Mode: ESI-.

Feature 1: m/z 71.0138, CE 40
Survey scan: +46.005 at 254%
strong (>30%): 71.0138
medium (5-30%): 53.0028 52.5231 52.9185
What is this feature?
Ion formula C3H3O2-; adduct and structure open. Possibly formed in the source. RT = 1217 s

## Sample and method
Mass spectrometer: Thermo Q Exactive HF-X Orbitrap
Run details: method: data-dependent MS/MS, negative mode; run type: pooled QC; material: Brain; chromatography: HILIC; SeQuant ZIC- pHILIC (150 x 2.1mm,5um)
Data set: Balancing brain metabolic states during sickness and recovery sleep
